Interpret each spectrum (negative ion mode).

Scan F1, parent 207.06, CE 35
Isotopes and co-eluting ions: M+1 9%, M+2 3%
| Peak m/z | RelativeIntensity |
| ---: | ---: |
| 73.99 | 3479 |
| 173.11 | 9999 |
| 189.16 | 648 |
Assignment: Tentative composition C10H11N2OS-. May be an in-source fragment. Retention 2877 s.

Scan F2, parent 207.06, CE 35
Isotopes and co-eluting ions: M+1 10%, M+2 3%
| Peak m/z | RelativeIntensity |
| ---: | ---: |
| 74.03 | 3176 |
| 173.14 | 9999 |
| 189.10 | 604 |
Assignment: Tentative composition C10H11N2OS-. May be an in-source fragment. Retention 2902 s.

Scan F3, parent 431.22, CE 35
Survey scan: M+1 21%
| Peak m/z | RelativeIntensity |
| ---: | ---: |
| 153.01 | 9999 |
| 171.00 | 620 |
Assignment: A weak lead: LPA 18:3, C21H37O7P, [M-H]-. This scan alone may not settle the call. Retention 2879 s.

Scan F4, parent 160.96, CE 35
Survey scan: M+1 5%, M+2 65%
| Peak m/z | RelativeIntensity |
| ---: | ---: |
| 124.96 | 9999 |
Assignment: Tentative composition C6H3Cl2O-. May be an in-source fragment. Retention 2887 s.

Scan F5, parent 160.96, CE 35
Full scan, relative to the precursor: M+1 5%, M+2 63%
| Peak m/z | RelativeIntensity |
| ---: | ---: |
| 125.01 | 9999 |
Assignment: Tentative composition C6H3Cl2O-. May be an in-source fragment. Retention 2875 s.

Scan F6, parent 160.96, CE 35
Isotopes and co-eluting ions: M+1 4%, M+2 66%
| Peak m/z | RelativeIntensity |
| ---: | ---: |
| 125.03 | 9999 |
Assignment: Tentative composition C6H3Cl2O-. May be an in-source fragment. Retention 2884 s.

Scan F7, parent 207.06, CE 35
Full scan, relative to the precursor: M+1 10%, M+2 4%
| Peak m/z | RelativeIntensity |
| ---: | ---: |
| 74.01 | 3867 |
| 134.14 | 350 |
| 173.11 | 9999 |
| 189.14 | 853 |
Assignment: Tentative composition C10H11N2OS-. May be an in-source fragment. Retention 2904 s.

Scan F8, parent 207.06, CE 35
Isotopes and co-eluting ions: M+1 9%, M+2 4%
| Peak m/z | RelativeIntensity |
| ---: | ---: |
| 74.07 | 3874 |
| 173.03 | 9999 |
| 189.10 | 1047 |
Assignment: Tentative composition C10H11N2OS-. May be an in-source fragment. Retention 2895 s.

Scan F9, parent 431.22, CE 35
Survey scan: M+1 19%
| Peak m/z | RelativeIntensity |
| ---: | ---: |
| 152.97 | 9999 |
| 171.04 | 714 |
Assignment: A weak lead: LPA 18:3, C21H37O7P, [M-H]-. This scan alone may not settle the call. Retention 2883 s.

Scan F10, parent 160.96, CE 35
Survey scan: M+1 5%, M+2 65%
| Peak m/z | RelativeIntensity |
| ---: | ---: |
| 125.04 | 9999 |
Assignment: Ion formula C6H3Cl2O-; adduct and structure open. May be an in-source fragment. Retention 2900 s.

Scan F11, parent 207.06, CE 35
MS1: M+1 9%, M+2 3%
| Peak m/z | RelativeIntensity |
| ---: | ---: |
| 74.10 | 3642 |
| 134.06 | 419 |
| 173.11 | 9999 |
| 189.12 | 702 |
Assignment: Tentative composition C10H11N2OS-. May be an in-source fragment. Retention 2879 s.

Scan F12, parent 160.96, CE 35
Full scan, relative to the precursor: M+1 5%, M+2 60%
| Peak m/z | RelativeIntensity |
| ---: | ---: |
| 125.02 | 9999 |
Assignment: Tentative composition C6H3Cl2O-. May be an in-source fragment. Retention 2880 s.

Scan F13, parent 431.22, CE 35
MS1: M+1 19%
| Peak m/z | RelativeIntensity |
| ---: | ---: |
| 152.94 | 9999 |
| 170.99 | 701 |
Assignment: Tentative composition C21H36O7P-. This scan alone may not settle the call. Retention 2877 s.

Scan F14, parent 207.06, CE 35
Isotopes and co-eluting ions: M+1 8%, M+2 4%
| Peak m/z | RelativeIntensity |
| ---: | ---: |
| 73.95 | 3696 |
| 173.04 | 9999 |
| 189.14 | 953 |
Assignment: Tentative composition C10H11N2OS-. May be an in-source fragment. Retention 2900 s.

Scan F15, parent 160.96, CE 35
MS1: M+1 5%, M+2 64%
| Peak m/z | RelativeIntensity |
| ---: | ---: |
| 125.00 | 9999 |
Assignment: Tentative composition C6H3Cl2O-. May be an in-source fragment. Retention 2905 s.

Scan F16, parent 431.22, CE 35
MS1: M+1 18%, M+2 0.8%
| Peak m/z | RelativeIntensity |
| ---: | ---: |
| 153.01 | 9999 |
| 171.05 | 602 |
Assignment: Tentative composition C21H36O7P-. This scan alone may not settle the call. Retention 2884 s.

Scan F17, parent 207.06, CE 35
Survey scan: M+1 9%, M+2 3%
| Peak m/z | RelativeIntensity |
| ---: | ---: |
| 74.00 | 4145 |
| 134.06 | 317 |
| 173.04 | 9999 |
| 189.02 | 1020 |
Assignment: Tentative composition C10H11N2OS-. May be an in-source fragment. Retention 2896 s.

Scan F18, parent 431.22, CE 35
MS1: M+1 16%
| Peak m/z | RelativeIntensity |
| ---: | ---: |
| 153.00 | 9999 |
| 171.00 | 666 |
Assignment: Tentative composition C21H36O7P-. This scan alone may not settle the call. Retention 2881 s.

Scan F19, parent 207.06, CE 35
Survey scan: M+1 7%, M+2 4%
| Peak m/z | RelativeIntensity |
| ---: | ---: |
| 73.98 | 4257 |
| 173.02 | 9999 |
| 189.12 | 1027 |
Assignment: Tentative composition C10H11N2OS-. May be an in-source fragment. Retention 2905 s.

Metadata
Listed for the study as a whole: Jatropha curcas, blank sample
Mass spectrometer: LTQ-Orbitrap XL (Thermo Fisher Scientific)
Sample: tissue: fruit; dev stage: stage 1 (female flower-buds); organism: Jatropha curcas; isolate: KDRI2022_SE15_JC0001
Title: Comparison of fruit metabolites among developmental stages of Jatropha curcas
